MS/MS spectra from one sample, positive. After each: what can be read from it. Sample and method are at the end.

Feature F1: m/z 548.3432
strong (>30%): 81.071 [C6H9+] 93.070 [C7H9+] 95.086 [C7H11+] 107.086 [C8H11+] 121.101 [C9H13+] 351.253 [C21H35O4+ loss of C6H15NO6]
medium (5-30%): 79.055 [C6H7+] 119.086 [C9H11+] 133.101 [C10H13+] 259.205 [C18H27O+]
Tentatively the lipid MGMG 18:3;O (C27H46O10, [M+NH4]+). Collision energy 27.5.

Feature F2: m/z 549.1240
strong (>30%): 301.071 [C16H13O6+]
medium (5-30%): 269.044 [C15H9O5+] 286.047 549.124 [C25H25O14+ precursor]
weak (<5%): 241.050
[M+H]+ of C25H24O14; a weak lead is COc1ccc(-c2coc3cc(OC4OC(COC(=O)CC(=O)O)C(O)C(O)C4O)cc(O)c3c2=O)cc1O or something close to it. Likely class: Isoflavonoids. Collision energy 27.5.

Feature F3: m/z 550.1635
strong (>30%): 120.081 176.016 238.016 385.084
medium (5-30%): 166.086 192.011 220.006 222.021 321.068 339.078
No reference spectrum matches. No confident formula. Low-mass fragments fit 120.081 C8H10N+. Collision energy 27.5.

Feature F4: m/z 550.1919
strong (>30%): 177.055 [C10H9O3+]
medium (5-30%): 145.028 [C9H5O2+] 301.070 [C16H13O6+] 302.074 339.106
weak (<5%): 81.034 [C5H5O+] 85.029 117.034 321.095
[M+NH4]+ of C26H28O12; a weak lead is COc1cc(C=CC(=O)OC2C(O)C(O)C(OC(=O)C=Cc3ccc(O)c(OC)c3)C(O)C2O)ccc1O or something close to it. Collision energy 27.5.

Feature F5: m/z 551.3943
strong (>30%): 81.070 [C6H9+] 91.055 [C7H7+] 93.070 [C7H9+] 105.070 [C8H9+] 107.086 [C8H11+] 133.101 [C10H13+] 145.102 [C11H13+] 385.238 403.247 421.258 [C24H37O6+ loss of C8H18O]
Ion C32H55O7+, likely [M+H]+ of C32H54O7; structure open. Collision energy 27.5.

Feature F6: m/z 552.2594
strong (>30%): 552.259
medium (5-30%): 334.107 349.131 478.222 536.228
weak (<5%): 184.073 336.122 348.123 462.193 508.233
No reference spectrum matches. Ranked ion formulas (unconfirmed): C31H38NO8+, score 0.83. Assuming C31H38NO8+: peaks explained: 536.228 C30H34NO8+, 508.233 C29H34NO7+, 478.222 C28H32NO6+, 462.193 C27H28NO6+, 348.123 C21H18NO4+, 334.107 C20H16NO4+. Collision energy 27.5.

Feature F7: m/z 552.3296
strong (>30%): 86.097 [C5H12N+] 104.108 [C5H14NO+] 184.073 [C5H15NO4P+] 552.330 [C26H51NO9P+ precursor]
medium (5-30%): 60.082 [C3H10N+] 125.000 [C2H6O4P+] 452.242 [C20H39NO8P+ loss of C6H12O] 534.320 [C26H49NO8P+ loss of H2O]
weak (<5%): 71.074 81.071
Tentatively the lipid LPC 18:2;O2 (C26H50NO9P, [M+H]+). Collision energy 27.5.

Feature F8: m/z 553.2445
strong (>30%): 525.250 [C31H33N4O4+ loss of CO] 553.245 [C32H33N4O5+ precursor]
medium (5-30%): 393.206 [C25H29O4+ loss of C7H4N4O] 407.224 [C27H27N4+ loss of C5H6O5] 437.197 [C27H25N4O2+ loss of C5H8O3] 463.249 [C30H31N4O+ loss of C2H2O4] 481.260 [C30H33N4O2+ loss of C2O3] 507.240 [C31H31N4O3+ loss of CH2O2]
weak (<5%): 451.216 [C30H29NO3+•] 489.228 [C31H29N4O2+ loss of CH2O2 + H2O]
Best ion formula, uncertain: C32H33N4O5+. Collision energy 27.5.

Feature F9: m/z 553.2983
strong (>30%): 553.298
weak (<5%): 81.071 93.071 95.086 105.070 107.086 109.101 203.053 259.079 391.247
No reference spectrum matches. Ranked ion formulas (unconfirmed): C27H46NaO10+, score 0.61. If right, neutral C27H46O10, [M+Na]+. Assuming C27H46NaO10+: fragment formulas: 391.247 C21H36NaO5+, 259.079 C9H16NaO7+, 203.053 C6H12NaO6+, 109.101 C8H13+, 107.086 C8H11+, 105.070 C8H9+, 95.086 C7H11+, 93.071 C7H9+, 81.071 C6H9+. Mass differences fit C6H10O5 to 391.247. Collision energy 27.5.

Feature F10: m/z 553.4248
strong (>30%): 553.426 [C36H57O4+ precursor]
medium (5-30%): 67.055 [C5H7+] 79.055 [C6H7+] 81.071 [C6H9+] 93.070 [C7H9+] 95.086 [C7H11+] 105.070 [C8H9+] 109.102 [C8H13+] 119.086 [C9H11+] 173.133 [C13H17+]
Best ion formula, uncertain: C36H57O4+. Collision energy 27.5.

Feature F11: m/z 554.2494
strong (>30%): 136.076 [C8H10NO+] 137.060 [C8H9O2+] 157.076 [C10H9N2+] 158.060 [C10H8NO+] 175.087 [C10H11N2O+] 179.070 [C10H11O3+] 203.082 [C11H11N2O2+] 217.097 [C12H13N2O2+] 536.238 [C29H34N3O7+ loss of H2O]
medium (5-30%): 554.249 [C29H36N3O8+ precursor]
Best ion formula, uncertain: C29H36N3O8+. Collision energy 27.5.

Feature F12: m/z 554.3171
strong (>30%): 121.101 [C9H13+] 177.164 [C13H21+] 213.185 [C13H25O2+]
medium (5-30%): 85.029 [C4H5O2+] 95.086 [C7H11+] 99.081 [C6H11O+] 107.086 [C8H11+] 135.117 [C10H15+] 195.174 [C13H23O+] 375.237
[M+NH4]+ of C25H44O12; a weak lead is CC1=C(CCC(C)OC2OC(CO)C(O)C(O)C2O)C(C)(C)CC(OC2OC(CO)C(O)C(O)C2O)C1 or something close to it. Collision energy 27.5.

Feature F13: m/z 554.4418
strong (>30%): 67.055 [C5H7+] 69.071 [C5H9+] 81.071 [C6H9+] 83.086 [C6H11+] 93.070 [C7H9+] 95.086 [C7H11+] 107.086 [C8H11+] 149.132 [C11H17+] 259.190 [C14H27O4+] 519.404 [C32H55O5+ loss of H2O + NH3]
Best ion formula, uncertain: C32H60NO6+. Collision energy 27.5.

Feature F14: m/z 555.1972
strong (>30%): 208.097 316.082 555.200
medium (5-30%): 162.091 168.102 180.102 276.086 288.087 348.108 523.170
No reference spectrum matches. No confident formula. Collision energy 27.5.

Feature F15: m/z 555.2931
strong (>30%): 57.071 [C4H9+] 98.985 [H4O4P+] 155.010 [C3H8O5P+] 313.274 [C19H37O3+]
medium (5-30%): 71.086 [C5H11+] 81.071 [C6H9+] 85.102 [C6H13+] 95.086 [C7H11+] 393.242 [C19H38O6P+ loss of C6H10O5] 537.281 [C25H46O10P+ loss of H2O]
Likely the lipid LPI 16:0 (C25H49O12P, [M+H-H2O]+). Collision energy 27.5.

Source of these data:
Species named by the depositors: Astragalus membranaceus
MS platform: Q Exactive
Project: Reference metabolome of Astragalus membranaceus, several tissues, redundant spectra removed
